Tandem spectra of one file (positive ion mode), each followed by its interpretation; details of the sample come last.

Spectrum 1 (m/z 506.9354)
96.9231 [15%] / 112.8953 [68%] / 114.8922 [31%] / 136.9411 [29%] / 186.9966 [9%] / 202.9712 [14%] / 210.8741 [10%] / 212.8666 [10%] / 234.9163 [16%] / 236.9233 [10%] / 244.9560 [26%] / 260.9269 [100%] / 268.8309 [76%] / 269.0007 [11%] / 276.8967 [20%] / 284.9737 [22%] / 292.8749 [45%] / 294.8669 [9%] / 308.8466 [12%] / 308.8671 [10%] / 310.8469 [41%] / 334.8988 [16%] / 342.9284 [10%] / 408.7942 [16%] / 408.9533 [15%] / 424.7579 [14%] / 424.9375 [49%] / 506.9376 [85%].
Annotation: Likely inorganic or metal-containing ion. It comes off at 24 s.

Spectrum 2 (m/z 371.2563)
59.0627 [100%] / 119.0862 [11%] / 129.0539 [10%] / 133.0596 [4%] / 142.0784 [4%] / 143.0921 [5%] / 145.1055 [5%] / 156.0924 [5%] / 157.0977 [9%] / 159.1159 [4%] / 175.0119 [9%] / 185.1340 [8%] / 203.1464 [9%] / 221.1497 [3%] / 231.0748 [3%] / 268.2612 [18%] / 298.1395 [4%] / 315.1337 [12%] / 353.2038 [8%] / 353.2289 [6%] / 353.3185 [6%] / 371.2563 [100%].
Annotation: By mass alone: 143.0921 C5H11N4O+, 119.0862 C9H11+. It comes off at 67 s.

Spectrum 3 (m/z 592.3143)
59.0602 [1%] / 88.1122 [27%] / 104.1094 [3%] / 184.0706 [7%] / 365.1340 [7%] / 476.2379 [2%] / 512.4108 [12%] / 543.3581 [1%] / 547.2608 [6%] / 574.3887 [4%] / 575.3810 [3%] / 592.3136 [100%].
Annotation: Precursor loses C2H7N to 547.2608. By mass alone: 88.1122 C5H14N+. It comes off at 63 s.

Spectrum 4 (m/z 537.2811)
104.1064 [1%] / 119.0845 [1%] / 135.0611 [3%] / 147.0646 [2%] C6H11O4+ / 155.0329 [1%] / 214.9516 [1%] / 269.1328 [19%] C21H17+ / 281.0549 [2%] / 282.0460 [3%] / 287.1494 [1%] / 300.0562 [3%] / 330.9187 [1%] / 341.0179 [2%] / 372.9495 [8%] / 390.9605 [1%] / 403.2079 [35%] C21H32NaO6+ / 414.9512 [3%] / 416.9576 [1%] / 417.1566 [2%] / 417.1752 [2%] / 421.2145 [5%] / 537.2811 [100%] C30H42NaO7+ (precursor).
Annotation: Best ion formula, uncertain: C30H42NaO7+. It comes off at 170 s.

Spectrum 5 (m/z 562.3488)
104.1084 [4%] C5H14NO+ / 119.0865 [4%] C9H11+ / 147.1148 [4%] / 184.0730 [22%] C5H15NO4P+ / 415.2127 [8%] / 526.3281 [6%] C28H49NO6P+ / 544.3374 [100%] C28H51NO7P+ / 562.3472 [61%] C28H53NO8P+ (precursor).
Annotation: A weak lead: LPC 20:3;O, C28H52NO8P, [M+H]+. It comes off at 46 s.

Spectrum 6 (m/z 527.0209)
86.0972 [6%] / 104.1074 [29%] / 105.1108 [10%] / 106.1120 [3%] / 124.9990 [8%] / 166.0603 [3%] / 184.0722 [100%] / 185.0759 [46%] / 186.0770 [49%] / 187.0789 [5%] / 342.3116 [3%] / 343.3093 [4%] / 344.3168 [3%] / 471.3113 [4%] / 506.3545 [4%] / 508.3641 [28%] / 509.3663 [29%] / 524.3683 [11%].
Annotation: By mass alone: 104.1074 C5H14NO+, 86.0972 C5H12N+. Often a marker: 104.1074 (choline); isomers are possible. It comes off at 145 s.

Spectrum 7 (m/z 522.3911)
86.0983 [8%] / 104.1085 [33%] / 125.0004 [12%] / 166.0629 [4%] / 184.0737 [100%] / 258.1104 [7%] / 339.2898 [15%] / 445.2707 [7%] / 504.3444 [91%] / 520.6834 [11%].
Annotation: A weak lead: LPC O-19:1, C27H56NO6P, [M+H]+. It comes off at 107 s.

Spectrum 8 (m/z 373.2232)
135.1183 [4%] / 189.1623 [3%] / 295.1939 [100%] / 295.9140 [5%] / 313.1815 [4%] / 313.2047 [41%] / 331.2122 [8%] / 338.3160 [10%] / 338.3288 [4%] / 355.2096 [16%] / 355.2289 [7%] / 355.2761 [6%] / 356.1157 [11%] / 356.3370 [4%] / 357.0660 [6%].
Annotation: Tentative formulas, best first: C20H29N4O3+ (score 0.44, explains 44%). Precursor loses C2H4O2 to 313.2047. It comes off at 137 s.

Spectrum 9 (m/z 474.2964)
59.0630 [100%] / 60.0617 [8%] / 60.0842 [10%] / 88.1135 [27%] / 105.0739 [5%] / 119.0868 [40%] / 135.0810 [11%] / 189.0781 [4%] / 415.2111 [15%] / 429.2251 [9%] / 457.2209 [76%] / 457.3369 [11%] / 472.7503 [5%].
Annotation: By mass alone: 119.0868 C9H11+, 88.1135 C5H14N+. It comes off at 49 s.

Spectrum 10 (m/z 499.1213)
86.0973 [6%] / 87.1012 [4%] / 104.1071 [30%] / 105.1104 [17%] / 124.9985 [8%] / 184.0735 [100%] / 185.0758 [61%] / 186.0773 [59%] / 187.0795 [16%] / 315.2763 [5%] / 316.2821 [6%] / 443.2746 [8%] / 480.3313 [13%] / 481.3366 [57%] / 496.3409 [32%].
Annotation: By mass alone: 104.1071 C5H14NO+, 86.0973 C5H12N+. Often a marker: 104.1071 (choline); isomers are possible. It comes off at 101 s.

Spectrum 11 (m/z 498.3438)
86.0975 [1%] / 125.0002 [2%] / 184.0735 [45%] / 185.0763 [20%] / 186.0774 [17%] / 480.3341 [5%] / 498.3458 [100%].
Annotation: Best ion formula, uncertain: C24H51NO7P+. The selected precursor is its M+2 isotope peak. It comes off at 91 s.

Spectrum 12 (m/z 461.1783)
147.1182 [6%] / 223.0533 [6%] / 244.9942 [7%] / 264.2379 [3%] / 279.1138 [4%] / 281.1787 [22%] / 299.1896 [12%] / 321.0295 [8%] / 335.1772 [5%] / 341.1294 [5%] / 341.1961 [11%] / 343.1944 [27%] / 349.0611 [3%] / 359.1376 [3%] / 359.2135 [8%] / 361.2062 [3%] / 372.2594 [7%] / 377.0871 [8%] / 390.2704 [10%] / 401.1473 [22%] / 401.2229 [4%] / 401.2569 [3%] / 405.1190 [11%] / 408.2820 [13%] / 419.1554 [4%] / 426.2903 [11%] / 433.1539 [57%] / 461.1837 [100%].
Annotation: Precursor loses C4H8 to 405.1190. By mass alone: 147.1182 C11H15+. It comes off at 106 s.

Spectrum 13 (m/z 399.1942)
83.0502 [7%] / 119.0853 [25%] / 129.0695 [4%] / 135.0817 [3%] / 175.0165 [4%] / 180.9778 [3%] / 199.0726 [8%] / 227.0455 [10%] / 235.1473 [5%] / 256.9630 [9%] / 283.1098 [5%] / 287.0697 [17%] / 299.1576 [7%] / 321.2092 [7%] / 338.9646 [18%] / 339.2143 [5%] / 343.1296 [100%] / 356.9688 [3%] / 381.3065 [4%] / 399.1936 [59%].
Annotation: By mass alone: 119.0853 C9H11+, 83.0502 C5H7O+. It comes off at 61 s.

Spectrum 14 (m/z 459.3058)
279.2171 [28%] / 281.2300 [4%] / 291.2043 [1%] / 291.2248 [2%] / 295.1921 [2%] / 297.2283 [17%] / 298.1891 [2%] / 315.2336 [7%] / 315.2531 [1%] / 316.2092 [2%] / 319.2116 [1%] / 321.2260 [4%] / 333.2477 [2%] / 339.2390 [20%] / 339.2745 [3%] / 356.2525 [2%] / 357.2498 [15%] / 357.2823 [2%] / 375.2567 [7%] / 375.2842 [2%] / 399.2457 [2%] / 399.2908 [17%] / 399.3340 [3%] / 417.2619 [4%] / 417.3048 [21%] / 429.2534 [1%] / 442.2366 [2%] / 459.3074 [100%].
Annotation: Composition C23H48KO6+; not identified further. Another ion of the same compound would help confirm this. It comes off at 133 s.

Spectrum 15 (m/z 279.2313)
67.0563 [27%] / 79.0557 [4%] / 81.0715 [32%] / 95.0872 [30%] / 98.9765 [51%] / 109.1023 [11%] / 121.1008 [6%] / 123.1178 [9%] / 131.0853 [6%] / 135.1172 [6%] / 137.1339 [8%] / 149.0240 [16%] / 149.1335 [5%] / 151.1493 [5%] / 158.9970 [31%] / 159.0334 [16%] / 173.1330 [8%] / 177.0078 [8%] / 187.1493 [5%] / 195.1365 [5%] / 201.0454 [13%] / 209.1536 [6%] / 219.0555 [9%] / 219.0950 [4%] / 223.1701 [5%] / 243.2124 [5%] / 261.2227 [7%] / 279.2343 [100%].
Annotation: Composition C18H31O2+; not identified further. Some main peaks are unassigned, so the spectrum may be mixed. It comes off at 45 s.

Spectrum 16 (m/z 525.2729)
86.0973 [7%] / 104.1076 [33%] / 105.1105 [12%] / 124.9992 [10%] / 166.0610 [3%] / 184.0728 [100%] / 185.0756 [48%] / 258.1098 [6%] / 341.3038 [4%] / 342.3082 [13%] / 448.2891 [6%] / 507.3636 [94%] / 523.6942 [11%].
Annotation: By mass alone: 104.1076 C5H14NO+, 86.0973 C5H12N+. Often a marker: 104.1076 (choline); isomers are possible. It comes off at 144 s.

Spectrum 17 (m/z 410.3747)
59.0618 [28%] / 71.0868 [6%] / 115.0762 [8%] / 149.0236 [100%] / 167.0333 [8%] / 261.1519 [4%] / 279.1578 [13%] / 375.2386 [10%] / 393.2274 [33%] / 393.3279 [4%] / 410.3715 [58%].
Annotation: By mass alone: 115.0762 C6H11O2+, 71.0868 C5H11+. It comes off at 127 s.

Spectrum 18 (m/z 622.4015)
104.1075 [2%] C5H14NO+ / 184.0733 [25%] C5H15NO4P+ / 459.2157 [1%] / 503.2465 [2%] / 506.2922 [3%] C24H45NO8P+ / 562.3177 [4%] / 620.4056 [1%] / 622.4053 [100%] C31H61NO9P+ (precursor).
Annotation: Likely formula C31H60NO9P ([M+H]+, ion C31H61NO9P+). It comes off at 154 s.

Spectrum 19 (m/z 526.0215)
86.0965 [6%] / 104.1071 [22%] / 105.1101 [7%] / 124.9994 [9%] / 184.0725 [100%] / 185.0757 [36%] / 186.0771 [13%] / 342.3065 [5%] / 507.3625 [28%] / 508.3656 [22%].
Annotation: By mass alone: 104.1071 C5H14NO+, 86.0965 C5H12N+. Often a marker: 104.1071 (choline); isomers are possible. It comes off at 145 s.

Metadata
Organism: Rattus norvegicus
Method: reversed phase LC-QTOF
Feeding state: Fed
Material: plasma
Treatment: caloric restriction 40%
Time: 52 weeks of diet
Genotype: high capacity runner
Project: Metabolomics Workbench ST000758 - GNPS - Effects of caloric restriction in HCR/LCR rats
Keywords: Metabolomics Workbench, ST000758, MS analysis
